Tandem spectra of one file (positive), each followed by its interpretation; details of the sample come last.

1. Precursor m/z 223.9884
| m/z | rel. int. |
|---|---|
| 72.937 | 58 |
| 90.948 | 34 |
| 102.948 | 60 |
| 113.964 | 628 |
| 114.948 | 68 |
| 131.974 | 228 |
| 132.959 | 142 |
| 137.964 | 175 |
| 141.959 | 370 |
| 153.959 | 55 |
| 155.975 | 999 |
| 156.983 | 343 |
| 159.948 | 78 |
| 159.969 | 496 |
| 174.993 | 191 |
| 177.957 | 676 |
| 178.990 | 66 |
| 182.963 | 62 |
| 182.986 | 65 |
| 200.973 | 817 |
Likely inorganic or metal-containing ion. Estimated probability 0.80. Retention 421 s.

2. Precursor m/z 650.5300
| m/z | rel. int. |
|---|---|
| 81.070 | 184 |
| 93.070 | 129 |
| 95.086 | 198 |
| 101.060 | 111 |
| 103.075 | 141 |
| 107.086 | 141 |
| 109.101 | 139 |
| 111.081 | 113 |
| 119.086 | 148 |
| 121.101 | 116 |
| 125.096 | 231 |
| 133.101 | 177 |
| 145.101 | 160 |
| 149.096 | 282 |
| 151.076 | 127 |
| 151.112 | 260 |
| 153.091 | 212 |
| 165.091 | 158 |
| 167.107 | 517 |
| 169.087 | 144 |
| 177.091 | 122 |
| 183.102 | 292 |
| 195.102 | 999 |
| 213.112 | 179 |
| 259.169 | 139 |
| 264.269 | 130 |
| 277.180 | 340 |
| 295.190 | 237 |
By mass alone: 149.096 C10H13O+, 145.101 C11H13+, 119.086 C9H11+, 111.081 C7H11O+, 109.101 C8H13+, 107.086 C8H11+, 95.086 C7H11+, 93.070 C7H9+, 81.070 C6H9+. Formula candidates: C34H72N3O8+ (100% of fragment height). Retention 421 s.

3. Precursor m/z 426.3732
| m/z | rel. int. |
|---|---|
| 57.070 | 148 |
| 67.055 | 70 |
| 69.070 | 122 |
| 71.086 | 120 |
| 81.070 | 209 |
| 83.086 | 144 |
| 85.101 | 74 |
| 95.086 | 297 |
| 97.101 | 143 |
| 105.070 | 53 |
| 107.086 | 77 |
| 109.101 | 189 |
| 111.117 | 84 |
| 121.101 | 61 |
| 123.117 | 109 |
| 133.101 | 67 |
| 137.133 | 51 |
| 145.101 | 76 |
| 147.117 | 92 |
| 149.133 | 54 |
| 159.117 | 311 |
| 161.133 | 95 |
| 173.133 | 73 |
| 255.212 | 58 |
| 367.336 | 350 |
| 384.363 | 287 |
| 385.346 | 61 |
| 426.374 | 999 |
Ion formula probably C29H48NO+. Estimated probability 0.76. Retention 421 s.
Peak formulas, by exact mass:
m/z 57.070 C4H9+
m/z 67.055 C5H7+
m/z 69.070 C5H9+
m/z 71.086 C5H11+
m/z 81.070 C6H9+
m/z 83.086 C6H11+
m/z 85.101 C6H13+
m/z 95.086 C7H11+
m/z 97.101 C7H13+
m/z 105.070 C8H9+
m/z 107.086 C8H11+
m/z 109.101 C8H13+
m/z 111.117 C8H15+
m/z 123.117 C9H15+
m/z 137.133 C10H17+
m/z 145.101 C11H13+
m/z 147.117 C11H15+
m/z 149.133 C11H17+
m/z 159.117 C12H15+
m/z 161.133 C12H17+
m/z 173.133 C13H17+
m/z 255.212 C19H27+ (loss of C10H21NO)
m/z 367.336 C27H43+ (loss of C2H5NO)
m/z 384.363 C27H46N+ (loss of C2H2O)
m/z 385.346 C27H45O+ (loss of C2H3N)
m/z 426.374 precursor
Ranked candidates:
CC(=O)NC1CCC2(C)C(=CC=C3C2CCC2(C)C3CCC2C(C)CCCC(C)C)C1 as [M+H]+ 0.07
CC(=O)NC1CC2C3CCC(C(C)CCCC(C)C)C3(C)CCC2C2(C)CCC(O)CC12O as [M+H-2H2O]+ 0.04
something else 0.89

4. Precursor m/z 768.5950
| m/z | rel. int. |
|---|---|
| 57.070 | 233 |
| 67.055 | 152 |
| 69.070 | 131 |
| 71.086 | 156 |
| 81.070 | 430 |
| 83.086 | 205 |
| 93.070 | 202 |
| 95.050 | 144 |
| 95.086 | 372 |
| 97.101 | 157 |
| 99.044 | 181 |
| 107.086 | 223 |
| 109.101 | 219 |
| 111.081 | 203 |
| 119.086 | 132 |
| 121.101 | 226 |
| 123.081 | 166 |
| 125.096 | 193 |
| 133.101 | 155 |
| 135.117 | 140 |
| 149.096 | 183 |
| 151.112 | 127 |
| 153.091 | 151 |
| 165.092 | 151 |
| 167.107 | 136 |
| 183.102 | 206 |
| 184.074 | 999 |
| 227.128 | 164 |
Ion formula probably C44H83NO7P+. A better scan would help confirm this. Estimated probability 0.69. Retention 422 s.
Peak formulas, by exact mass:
m/z 57.070 C4H9+
m/z 67.055 C5H7+
m/z 69.070 C5H9+
m/z 71.086 C5H11+
m/z 81.070 C6H9+
m/z 83.086 C6H11+
m/z 93.070 C7H9+
m/z 95.050 C6H7O+
m/z 95.086 C7H11+
m/z 97.101 C7H13+
m/z 99.044 C5H7O2+
m/z 107.086 C8H11+
m/z 109.101 C8H13+
m/z 111.081 C7H11O+
m/z 119.086 C9H11+
m/z 135.117 C10H15+
m/z 149.096 C10H13O+
m/z 151.112 C10H15O+
m/z 153.091 C9H13O2+
m/z 165.092 C10H13O2+
m/z 167.107 C10H15O2+
m/z 183.102 C10H15O3+
m/z 184.074 C5H15NO4P+
m/z 227.128 C12H19O4+

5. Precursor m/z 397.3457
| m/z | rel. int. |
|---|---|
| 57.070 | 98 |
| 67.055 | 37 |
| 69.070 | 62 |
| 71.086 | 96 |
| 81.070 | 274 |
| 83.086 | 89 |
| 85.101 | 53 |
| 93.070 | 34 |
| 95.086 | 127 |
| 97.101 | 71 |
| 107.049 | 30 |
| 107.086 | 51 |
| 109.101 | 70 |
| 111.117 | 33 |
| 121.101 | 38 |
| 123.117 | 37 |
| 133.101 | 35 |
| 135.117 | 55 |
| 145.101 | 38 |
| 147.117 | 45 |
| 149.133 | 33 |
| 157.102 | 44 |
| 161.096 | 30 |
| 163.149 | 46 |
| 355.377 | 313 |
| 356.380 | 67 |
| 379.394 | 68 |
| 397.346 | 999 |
C28H45O+; most likely C28H44O as [M+H]+. No structure assigned. Class: Steroids and steroid derivatives. Estimated probability 0.75. Retention 422 s.
Peak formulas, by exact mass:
m/z 57.070 C4H9+
m/z 67.055 C5H7+
m/z 69.070 C5H9+
m/z 71.086 C5H11+
m/z 81.070 C6H9+
m/z 83.086 C6H11+
m/z 85.101 C6H13+
m/z 93.070 C7H9+
m/z 95.086 C7H11+
m/z 97.101 C7H13+
m/z 107.049 C7H7O+
m/z 107.086 C8H11+
m/z 109.101 C8H13+
m/z 111.117 C8H15+
m/z 123.117 C9H15+
m/z 135.117 C10H15+
m/z 145.101 C11H13+
m/z 147.117 C11H15+
m/z 149.133 C11H17+
m/z 157.102 C12H13+
m/z 161.096 C11H13O+
m/z 163.149 C12H19+
m/z 397.346 precursor
Ranked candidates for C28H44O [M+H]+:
campesta-3,5-dien-7-one, CC(C)C(C)CCC(C)C1CCC2C3C(=O)C=C4C=CCCC4(C)C3CCC12C 0.10
something else 0.90

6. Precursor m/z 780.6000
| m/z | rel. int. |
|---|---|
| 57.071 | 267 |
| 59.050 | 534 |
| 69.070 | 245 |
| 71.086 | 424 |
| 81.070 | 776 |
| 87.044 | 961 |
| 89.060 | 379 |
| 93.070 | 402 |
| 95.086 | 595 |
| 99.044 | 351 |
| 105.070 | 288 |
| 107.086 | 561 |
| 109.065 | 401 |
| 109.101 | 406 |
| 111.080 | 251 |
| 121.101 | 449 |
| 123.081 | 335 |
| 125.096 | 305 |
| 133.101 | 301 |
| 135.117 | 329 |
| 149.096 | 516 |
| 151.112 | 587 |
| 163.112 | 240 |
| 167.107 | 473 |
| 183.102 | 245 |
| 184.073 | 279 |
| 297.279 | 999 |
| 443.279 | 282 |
By mass alone: 163.112 C11H15O+, 151.112 C10H15O+, 149.096 C10H13O+, 135.117 C10H15+, 109.101 C8H13+, 107.086 C8H11+, 105.070 C8H9+, 95.086 C7H11+, 93.070 C7H9+, 89.060 C4H9O2+, 87.044 C4H7O2+, 81.070 C6H9+, 71.086 C5H11+, 69.070 C5H9+, 59.050 C3H7O+, 57.071 C4H9+. Commonly read as 89.060 (polyethylene glycol unit), though other structures fit. Retention 422 s.

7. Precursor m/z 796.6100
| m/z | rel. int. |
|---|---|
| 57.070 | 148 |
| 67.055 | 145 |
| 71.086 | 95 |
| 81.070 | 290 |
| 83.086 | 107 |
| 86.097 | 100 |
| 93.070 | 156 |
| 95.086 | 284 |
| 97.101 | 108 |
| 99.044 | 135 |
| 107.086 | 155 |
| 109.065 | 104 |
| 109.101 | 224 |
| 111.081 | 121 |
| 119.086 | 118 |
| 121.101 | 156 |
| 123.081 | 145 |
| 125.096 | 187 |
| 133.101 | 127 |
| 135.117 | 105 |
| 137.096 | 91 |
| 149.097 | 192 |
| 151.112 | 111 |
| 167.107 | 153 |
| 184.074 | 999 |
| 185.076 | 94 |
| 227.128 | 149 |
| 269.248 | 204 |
By mass alone: 149.097 C10H13O+, 135.117 C10H15+, 119.086 C9H11+, 111.081 C7H11O+, 109.101 C8H13+, 107.086 C8H11+, 97.101 C7H13+, 95.086 C7H11+, 93.070 C7H9+, 86.097 C5H12N+, 83.086 C6H11+, 81.070 C6H9+, 71.086 C5H11+, 67.055 C5H7+, 57.070 C4H9+. Retention 423 s.

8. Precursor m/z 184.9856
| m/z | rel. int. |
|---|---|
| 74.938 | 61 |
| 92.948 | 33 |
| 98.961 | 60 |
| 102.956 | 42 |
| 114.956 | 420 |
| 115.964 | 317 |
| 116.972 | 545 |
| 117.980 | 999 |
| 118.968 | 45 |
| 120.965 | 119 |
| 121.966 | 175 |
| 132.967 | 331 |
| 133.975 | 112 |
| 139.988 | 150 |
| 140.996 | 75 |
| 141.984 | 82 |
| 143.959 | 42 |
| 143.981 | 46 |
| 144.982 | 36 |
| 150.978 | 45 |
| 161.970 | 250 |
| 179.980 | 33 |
Likely inorganic or metal-containing ion. Estimated probability 0.80. Retention 423 s.

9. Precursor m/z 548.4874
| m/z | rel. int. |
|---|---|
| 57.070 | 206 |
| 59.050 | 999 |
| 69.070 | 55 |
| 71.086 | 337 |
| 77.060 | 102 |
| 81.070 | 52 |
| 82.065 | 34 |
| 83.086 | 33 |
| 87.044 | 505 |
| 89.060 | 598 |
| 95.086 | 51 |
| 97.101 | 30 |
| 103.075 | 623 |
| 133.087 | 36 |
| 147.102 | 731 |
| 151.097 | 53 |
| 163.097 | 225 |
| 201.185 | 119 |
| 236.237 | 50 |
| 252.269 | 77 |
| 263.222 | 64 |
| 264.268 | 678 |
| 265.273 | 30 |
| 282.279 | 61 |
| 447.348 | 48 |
Formula candidates: C31H66NO6+ (98% of fragment height). If right, neutral C31H62O6, [M+NH4]+. Assuming C31H66NO6+: fragments: 282.279 C18H36NO+, 264.268 C18H34N+, 263.222 C14H31O4+, 252.269 C17H34N+, 236.237 C16H30N+, 201.185 C12H25O2+, 163.097 C7H15O4+, 151.097 C6H15O4+, 147.102 C7H15O3+, 103.075 C5H11O2+, 95.086 C7H11+, 87.044 C4H7O2+, 81.070 C6H9+, 77.060 C3H9O2+, 71.086 C5H11+, 69.070 C5H9+, 59.050 C3H7O+, 57.070 C4H9+. Retention 424 s.

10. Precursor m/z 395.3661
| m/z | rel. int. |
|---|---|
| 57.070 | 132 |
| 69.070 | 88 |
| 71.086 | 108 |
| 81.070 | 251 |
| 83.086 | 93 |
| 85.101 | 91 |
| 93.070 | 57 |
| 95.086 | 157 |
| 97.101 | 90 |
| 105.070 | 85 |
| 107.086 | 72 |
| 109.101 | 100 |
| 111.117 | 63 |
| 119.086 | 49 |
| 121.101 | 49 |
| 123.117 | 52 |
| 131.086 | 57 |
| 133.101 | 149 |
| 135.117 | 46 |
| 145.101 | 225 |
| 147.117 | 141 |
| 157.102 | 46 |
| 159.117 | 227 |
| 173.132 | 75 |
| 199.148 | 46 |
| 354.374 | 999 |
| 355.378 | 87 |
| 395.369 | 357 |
C29H47+; most likely C29H50O2 as [M+H-2H2O]+. No structure assigned. Class: Steroids and steroid derivatives. A better scan would help confirm this. Estimated probability 0.73. Retention 424 s.
Peak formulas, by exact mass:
m/z 57.070 C4H9+
m/z 69.070 C5H9+
m/z 71.086 C5H11+
m/z 81.070 C6H9+
m/z 83.086 C6H11+
m/z 85.101 C6H13+
m/z 93.070 C7H9+
m/z 95.086 C7H11+
m/z 97.101 C7H13+
m/z 105.070 C8H9+
m/z 107.086 C8H11+
m/z 109.101 C8H13+
m/z 111.117 C8H15+
m/z 119.086 C9H11+
m/z 123.117 C9H15+
m/z 131.086 C10H11+
m/z 135.117 C10H15+
m/z 145.101 C11H13+
m/z 147.117 C11H15+
m/z 157.102 C12H13+
m/z 159.117 C12H15+
m/z 173.132 C13H17+
m/z 199.148 C15H19+ (loss of C14H28)
m/z 395.369 precursor

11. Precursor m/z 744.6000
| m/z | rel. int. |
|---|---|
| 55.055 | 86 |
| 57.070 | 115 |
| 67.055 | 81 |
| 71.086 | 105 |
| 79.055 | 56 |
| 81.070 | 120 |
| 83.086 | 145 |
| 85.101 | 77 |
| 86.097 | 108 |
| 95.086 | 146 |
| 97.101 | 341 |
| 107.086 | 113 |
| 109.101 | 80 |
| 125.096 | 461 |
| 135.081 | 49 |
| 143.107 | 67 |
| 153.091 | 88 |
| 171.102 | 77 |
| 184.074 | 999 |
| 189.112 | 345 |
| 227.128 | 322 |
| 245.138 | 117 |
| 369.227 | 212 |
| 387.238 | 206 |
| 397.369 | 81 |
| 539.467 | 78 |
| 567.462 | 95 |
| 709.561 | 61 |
By mass alone: 171.102 C9H15O3+, 143.107 C8H15O2+, 109.101 C8H13+, 107.086 C8H11+, 97.101 C7H13+, 95.086 C7H11+, 86.097 C5H12N+, 85.101 C6H13+, 83.086 C6H11+, 81.070 C6H9+, 79.055 C6H7+, 71.086 C5H11+, 67.055 C5H7+, 57.070 C4H9+, 55.055 C4H7+. Retention 425 s.

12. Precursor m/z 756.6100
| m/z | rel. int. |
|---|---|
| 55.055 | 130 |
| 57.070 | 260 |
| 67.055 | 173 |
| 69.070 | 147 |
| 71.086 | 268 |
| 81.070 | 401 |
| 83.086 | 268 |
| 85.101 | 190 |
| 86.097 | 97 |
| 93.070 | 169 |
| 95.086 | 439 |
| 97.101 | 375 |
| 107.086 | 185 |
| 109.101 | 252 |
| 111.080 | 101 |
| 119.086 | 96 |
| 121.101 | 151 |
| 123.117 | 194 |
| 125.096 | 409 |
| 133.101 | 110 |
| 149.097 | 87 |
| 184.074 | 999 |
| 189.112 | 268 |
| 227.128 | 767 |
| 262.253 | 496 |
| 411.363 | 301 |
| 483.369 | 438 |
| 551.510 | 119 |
By mass alone: 149.097 C10H13O+, 123.117 C9H15+, 119.086 C9H11+, 109.101 C8H13+, 107.086 C8H11+, 97.101 C7H13+, 95.086 C7H11+, 93.070 C7H9+, 86.097 C5H12N+, 85.101 C6H13+, 83.086 C6H11+, 81.070 C6H9+, 71.086 C5H11+, 69.070 C5H9+, 67.055 C5H7+, 57.070 C4H9+, 55.055 C4H7+. Retention 425 s.

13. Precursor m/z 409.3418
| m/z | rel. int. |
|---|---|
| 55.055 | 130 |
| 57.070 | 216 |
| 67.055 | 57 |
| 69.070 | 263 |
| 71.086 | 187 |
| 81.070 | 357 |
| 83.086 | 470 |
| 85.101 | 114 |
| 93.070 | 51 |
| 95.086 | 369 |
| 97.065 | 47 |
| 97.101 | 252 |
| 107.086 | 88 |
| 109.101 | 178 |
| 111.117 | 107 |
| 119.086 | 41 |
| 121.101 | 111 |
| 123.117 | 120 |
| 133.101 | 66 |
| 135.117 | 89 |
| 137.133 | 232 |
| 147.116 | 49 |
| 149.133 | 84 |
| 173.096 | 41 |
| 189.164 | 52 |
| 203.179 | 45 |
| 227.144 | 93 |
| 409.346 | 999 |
By mass alone: 149.133 C11H17+, 147.116 C11H15+, 137.133 C10H17+, 135.117 C10H15+, 123.117 C9H15+, 119.086 C9H11+, 111.117 C8H15+, 109.101 C8H13+, 107.086 C8H11+, 97.101 C7H13+, 97.065 C6H9O+, 95.086 C7H11+, 93.070 C7H9+, 85.101 C6H13+, 83.086 C6H11+, 81.070 C6H9+, 71.086 C5H11+, 69.070 C5H9+, 67.055 C5H7+, 57.070 C4H9+, 55.055 C4H7+. Retention 425 s.

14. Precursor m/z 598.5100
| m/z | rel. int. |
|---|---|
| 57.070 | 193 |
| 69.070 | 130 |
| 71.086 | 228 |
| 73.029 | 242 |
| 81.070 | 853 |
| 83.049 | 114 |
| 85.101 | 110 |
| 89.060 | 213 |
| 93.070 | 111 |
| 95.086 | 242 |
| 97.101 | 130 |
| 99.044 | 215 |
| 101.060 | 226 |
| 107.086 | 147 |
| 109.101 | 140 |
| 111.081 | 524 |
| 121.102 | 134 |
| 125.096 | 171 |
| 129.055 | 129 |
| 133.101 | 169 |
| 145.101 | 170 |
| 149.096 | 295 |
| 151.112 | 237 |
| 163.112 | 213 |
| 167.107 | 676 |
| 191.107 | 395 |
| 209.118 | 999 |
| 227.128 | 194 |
By mass alone: 163.112 C11H15O+, 151.112 C10H15O+, 149.096 C10H13O+, 145.101 C11H13+, 109.101 C8H13+, 107.086 C8H11+, 99.044 C5H7O2+, 97.101 C7H13+, 95.086 C7H11+, 93.070 C7H9+, 89.060 C4H9O2+, 85.101 C6H13+, 83.049 C5H7O+, 81.070 C6H9+, 73.029 C3H5O2+, 71.086 C5H11+, 69.070 C5H9+, 57.070 C4H9+. Commonly read as 89.060 (polyethylene glycol unit), though other structures fit. Retention 426 s.

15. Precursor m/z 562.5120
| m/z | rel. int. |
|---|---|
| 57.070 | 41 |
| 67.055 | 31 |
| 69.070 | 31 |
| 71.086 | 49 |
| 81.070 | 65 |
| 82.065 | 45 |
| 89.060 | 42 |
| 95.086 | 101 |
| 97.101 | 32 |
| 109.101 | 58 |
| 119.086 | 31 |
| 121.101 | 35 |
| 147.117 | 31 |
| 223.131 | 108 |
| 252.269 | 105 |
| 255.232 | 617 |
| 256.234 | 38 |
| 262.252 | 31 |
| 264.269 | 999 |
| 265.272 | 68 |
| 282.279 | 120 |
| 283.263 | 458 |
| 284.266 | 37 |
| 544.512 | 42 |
By mass alone: 109.101 C8H13+, 95.086 C7H11+, 81.070 C6H9+. Retention 426 s.

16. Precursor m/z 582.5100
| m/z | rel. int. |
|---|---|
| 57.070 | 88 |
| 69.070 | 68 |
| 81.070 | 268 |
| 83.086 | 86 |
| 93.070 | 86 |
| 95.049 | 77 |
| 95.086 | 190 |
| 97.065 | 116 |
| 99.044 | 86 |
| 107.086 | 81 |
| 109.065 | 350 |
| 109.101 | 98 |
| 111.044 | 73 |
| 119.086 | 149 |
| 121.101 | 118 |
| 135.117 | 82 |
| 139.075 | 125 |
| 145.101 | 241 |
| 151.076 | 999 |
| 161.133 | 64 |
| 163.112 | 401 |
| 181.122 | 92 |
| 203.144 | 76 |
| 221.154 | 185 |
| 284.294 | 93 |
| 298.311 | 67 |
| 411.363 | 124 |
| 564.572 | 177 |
Formula candidates: C35H68NO5+ (91% of fragment height). Assuming C35H68NO5+: fragments: 298.311 C19H40NO+, 284.294 C18H38NO+, 221.154 C14H21O2+, 203.144 C14H19O+, 181.122 C11H17O2+, 163.112 C11H15O+, 161.133 C12H17+, 151.076 C9H11O2+, 145.101 C11H13+, 139.075 C8H11O2+, 135.117 C10H15+, 119.086 C9H11+, 111.044 C6H7O2+, 109.101 C8H13+, 109.065 C7H9O+, 107.086 C8H11+, 99.044 C5H7O2+, 97.065 C6H9O+, 95.086 C7H11+, 95.049 C6H7O+, 93.070 C7H9+, 83.086 C6H11+, 81.070 C6H9+, 69.070 C5H9+, 57.070 C4H9+. Retention 426 s.

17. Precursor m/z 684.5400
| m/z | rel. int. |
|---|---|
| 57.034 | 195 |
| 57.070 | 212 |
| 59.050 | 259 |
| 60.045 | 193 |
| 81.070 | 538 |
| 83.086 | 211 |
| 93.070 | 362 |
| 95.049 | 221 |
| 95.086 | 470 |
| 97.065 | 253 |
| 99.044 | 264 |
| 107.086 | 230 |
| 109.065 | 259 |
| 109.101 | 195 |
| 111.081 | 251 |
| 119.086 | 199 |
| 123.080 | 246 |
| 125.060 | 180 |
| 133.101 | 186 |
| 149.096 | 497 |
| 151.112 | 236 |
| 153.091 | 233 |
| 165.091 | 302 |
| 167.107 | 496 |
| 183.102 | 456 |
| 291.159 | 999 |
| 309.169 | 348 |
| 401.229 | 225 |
Ion formula probably C39H74NO8+. Estimated probability 0.65. Retention 426 s.
Peak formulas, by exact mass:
m/z 57.034 C3H5O+
m/z 57.070 C4H9+
m/z 59.050 C3H7O+
m/z 81.070 C6H9+
m/z 83.086 C6H11+
m/z 93.070 C7H9+
m/z 95.049 C6H7O+
m/z 95.086 C7H11+
m/z 97.065 C6H9O+
m/z 99.044 C5H7O2+
m/z 107.086 C8H11+
m/z 109.065 C7H9O+
m/z 109.101 C8H13+
m/z 111.081 C7H11O+
m/z 119.086 C9H11+
m/z 125.060 C7H9O2+
m/z 149.096 C10H13O+
m/z 151.112 C10H15O+
m/z 153.091 C9H13O2+
m/z 165.091 C10H13O2+
m/z 167.107 C10H15O2+
m/z 183.102 C10H15O3+
m/z 291.159 C17H23O4+
m/z 309.169 C17H25O5+

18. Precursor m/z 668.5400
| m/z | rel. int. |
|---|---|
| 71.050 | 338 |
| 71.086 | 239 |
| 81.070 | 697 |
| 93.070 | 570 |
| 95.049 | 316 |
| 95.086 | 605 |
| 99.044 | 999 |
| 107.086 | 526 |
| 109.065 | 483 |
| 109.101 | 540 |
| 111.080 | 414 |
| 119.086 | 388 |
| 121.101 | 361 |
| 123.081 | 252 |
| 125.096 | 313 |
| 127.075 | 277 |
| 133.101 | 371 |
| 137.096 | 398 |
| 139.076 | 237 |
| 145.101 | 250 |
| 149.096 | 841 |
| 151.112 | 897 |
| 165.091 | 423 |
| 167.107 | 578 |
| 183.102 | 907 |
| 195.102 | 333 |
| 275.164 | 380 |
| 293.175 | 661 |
By mass alone: 145.101 C11H13+, 119.086 C9H11+, 109.101 C8H13+, 107.086 C8H11+, 95.086 C7H11+, 93.070 C7H9+, 81.070 C6H9+, 71.086 C5H11+, 71.050 C4H7O+. Retention 427 s.

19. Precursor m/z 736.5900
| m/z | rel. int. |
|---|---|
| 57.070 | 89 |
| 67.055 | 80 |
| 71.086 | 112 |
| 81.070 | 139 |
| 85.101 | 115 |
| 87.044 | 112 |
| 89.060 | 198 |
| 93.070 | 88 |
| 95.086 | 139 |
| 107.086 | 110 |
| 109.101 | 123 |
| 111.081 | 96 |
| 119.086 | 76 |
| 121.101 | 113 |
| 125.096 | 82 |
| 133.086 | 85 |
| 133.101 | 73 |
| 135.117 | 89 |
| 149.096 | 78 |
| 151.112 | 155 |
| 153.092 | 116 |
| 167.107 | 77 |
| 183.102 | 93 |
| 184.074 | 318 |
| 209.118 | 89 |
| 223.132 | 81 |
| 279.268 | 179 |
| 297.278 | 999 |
By mass alone: 151.112 C10H15O+, 135.117 C10H15+, 119.086 C9H11+, 109.101 C8H13+, 107.086 C8H11+, 95.086 C7H11+, 93.070 C7H9+, 89.060 C4H9O2+, 87.044 C4H7O2+, 85.101 C6H13+, 81.070 C6H9+, 71.086 C5H11+, 67.055 C5H7+, 57.070 C4H9+. Commonly read as 89.060 (polyethylene glycol unit), though other structures fit. Formula candidates: C47H78NO5+ (100% of fragment height). Retention 427 s.

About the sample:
Organism or sample type: Homo sapiens
Instrument: Q Exactive
Study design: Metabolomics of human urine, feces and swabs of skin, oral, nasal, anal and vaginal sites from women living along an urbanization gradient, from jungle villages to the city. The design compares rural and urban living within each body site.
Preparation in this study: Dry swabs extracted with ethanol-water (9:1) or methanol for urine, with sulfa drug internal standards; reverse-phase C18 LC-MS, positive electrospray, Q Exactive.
Clinical group: healthy
Extract: ethanol-water (9:1)
Material: vagina
Method: C18 positive ESI, Q Exactive
Title: Amerindians UrbanizationGradient
Keywords: feces, urine, skin, urban
Repository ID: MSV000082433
